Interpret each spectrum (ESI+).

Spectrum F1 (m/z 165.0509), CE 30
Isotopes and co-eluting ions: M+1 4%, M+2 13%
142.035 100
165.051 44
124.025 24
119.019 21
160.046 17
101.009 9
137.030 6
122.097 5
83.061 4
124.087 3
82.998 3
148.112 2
Probably not a sample metabolite as such: magnesium adduct ion, MgC6H9N2O2+. Confidence 0.94. Retention time: 21.4 min.

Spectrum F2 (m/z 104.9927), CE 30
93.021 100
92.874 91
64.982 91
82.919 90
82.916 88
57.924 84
Likely inorganic or metal-containing ion. Confidence 0.65. The spectrum may be mixed. Retention time: 21.4 min.

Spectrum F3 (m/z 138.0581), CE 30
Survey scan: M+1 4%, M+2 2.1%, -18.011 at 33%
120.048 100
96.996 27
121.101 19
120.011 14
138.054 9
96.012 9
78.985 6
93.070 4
Neutral losses: H2O to 120.048. Candidate ion formulas, none certain: C4H12NO2S+ (score 0.60, explains 37%). The first would be C4H11NO2S as [M+H]+. If C4H12NO2S+: fragments: 120.048 C4H10NOS+, 96.012 CH6NO2S+, 78.985 CH3O2S+. Retention time: 21.4 min.

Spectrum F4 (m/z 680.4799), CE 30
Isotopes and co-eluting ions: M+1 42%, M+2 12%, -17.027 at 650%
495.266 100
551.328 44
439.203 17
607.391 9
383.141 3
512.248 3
[M+NH4]+ of C42H63O4P; a weak lead is Tris(2,4-di-tert-butylphenyl)phosphate, CC(C)(C)c1ccc(OP(=O)(Oc2ccc(C(C)(C)C)cc2C(C)(C)C)Oc2ccc(C(C)(C)C)cc2C(C)(C)C)c(C(C)(C)C)c1 or something close to it. Class: Organic phosphoric acids and derivatives. Confidence 0.63. Retention time: 21.4 min.
Fragment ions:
  607.391: C38H56O4P+ (C4H11N lost)
  551.328: C34H48O4P+ (C8H19N lost)
  495.266: C30H40O4P+ (C12H27N lost)
  439.203: C26H32O4P+
Chance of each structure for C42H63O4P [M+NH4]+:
  Tris(2,4-di-tert-butylphenyl)phosphate, CC(C)(C)c1ccc(OP(=O)(Oc2ccc(C(C)(C)C)cc2C(C)(C)C)Oc2ccc(C(C)(C)C)cc2C(C)(C)C)c(C(C)(C)C)c1 0.32
  not listed 0.68

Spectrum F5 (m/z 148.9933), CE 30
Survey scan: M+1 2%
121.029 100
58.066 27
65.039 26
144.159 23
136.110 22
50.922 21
Unassigned. Retention time: 21.4 min.

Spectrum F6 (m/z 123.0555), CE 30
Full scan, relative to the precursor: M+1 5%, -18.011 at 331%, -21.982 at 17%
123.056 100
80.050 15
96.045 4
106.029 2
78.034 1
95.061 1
Likely Nicotinamide, NC(=O)c1cccnc1 (C6H6N2O, [M+H]+). Confidence 0.73. Retention time: 21.4 min.
Fragment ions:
  123.056: C6H7N2O+ precursor
  106.029: C6H4NO+ (NH3 lost)
  96.045: C5H6NO+ (HCN lost)
  80.050: C5H6N+ (HNCO lost)
  78.034: C5H4N+ (CH3NO lost)
Chance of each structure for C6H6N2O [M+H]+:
  Nicotinamide, NC(=O)c1cccnc1 0.73
  not listed 0.27

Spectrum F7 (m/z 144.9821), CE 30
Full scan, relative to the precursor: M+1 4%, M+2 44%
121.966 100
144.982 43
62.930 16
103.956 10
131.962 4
Likely inorganic or metal-containing ion. Confidence 0.80. Retention time: 21.4 min.

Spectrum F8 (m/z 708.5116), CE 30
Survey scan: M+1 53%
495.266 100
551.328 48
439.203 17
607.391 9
Candidate ion formulas, none certain: C44H71NO4P+ (score 0.13, explains 100%). Retention time: 21.4 min.

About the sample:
Organism: Mus musculus
MS platform: Thermo Q Exactive HF-X Orbitrap
Genotype: hepatic Pptc7 knockout
Treatment: fasting 18 h
Material: Liver
Extract: acetonitrile/methanol/water 4/4/2
Method: HILIC positive mode
This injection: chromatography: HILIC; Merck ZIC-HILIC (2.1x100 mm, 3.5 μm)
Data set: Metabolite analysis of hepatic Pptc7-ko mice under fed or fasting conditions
